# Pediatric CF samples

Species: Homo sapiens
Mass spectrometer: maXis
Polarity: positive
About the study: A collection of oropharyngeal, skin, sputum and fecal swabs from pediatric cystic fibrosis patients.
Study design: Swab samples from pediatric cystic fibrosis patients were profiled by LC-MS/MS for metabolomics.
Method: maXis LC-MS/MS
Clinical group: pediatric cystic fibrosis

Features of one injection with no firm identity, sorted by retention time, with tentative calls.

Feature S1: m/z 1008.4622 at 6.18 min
strong (>30%): 391.2254 [C26H31O3+] 451.2506 [C21H39O10+] 511.2647 512.2664 571.2878 [C32H43O9+] 811.3701 [C40H59O17+ (C6H15NO6 lost)] 871.4011 [C38H65NO21+•]
medium (5-30%): 119.0811 185.0942 289.1870 331.2007 373.2108 452.2548 572.3024 631.3109 [C34H47O11+] 649.3182 [C34H49O12+] 691.3248 751.3552 769.3615 [C38H57O16+] 893.3889 [C40H63NO21+•] 953.4050 [C42H67NO23+•] 1008.4586 [C46H74NO23+ precursor]
Annotation: Tentative composition C46H74NO23+. This ion alone may not settle the call. Estimated probability 0.69.

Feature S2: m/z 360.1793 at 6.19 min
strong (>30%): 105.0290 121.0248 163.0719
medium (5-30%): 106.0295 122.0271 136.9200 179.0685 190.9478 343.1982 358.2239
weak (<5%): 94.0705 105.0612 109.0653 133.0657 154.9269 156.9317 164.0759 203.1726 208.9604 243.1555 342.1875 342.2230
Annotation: Ion formula C20H26NO5+; adduct and structure open. A better scan would help confirm this. Some main peaks are unassigned, so the spectrum may be mixed.

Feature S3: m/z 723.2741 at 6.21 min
strong (>30%): 365.1342 [C20H22NaO5+] 381.1293 [C20H22NaO6+]
medium (5-30%): 366.1376 382.1333
weak (<5%): 123.0389 180.0742 202.1079 289.1334 365.1877 367.1342 379.2143 383.1379 407.2418 409.1192 413.1834 433.1985 444.8556 484.2401 533.2084 665.3676 721.3250 721.4608
Annotation: Tentative composition C40H44NaO11+. Estimated probability 0.70.

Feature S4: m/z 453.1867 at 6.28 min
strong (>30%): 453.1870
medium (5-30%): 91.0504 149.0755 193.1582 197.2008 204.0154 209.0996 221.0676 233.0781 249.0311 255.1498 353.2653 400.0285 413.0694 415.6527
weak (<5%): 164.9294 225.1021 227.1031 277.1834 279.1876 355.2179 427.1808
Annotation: Tentative composition C24H30NaO7+. This ion alone may not settle the call.

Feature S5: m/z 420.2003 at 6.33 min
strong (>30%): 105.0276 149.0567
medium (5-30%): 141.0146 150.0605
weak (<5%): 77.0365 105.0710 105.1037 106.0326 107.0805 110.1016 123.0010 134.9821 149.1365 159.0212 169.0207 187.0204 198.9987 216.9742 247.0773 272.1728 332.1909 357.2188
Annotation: Ion formula C22H30NO7+; adduct and structure open. A better scan would help confirm this. Some main peaks are unassigned, so the spectrum may be mixed.

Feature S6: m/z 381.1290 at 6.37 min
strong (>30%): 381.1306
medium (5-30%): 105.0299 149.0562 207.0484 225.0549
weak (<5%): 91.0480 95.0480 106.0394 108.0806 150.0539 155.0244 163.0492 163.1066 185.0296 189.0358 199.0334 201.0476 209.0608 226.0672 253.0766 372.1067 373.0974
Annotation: Tentative composition C20H22NaO6+. A better scan would help confirm this.

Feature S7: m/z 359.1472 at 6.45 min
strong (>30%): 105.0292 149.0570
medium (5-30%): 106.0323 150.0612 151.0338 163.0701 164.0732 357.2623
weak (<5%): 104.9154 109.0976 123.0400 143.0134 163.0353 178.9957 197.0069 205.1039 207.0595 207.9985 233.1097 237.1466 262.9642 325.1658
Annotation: Ion formula C20H23O6+; adduct and structure open. A better scan would help confirm this. Some main peaks are unassigned, so the spectrum may be mixed.

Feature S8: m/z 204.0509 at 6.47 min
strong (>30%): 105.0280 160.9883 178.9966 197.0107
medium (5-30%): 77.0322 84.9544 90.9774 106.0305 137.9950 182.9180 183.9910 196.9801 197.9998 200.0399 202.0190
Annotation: Likely calcium adduct ion: CaC4H15NO4Na+. Estimated probability 0.52.
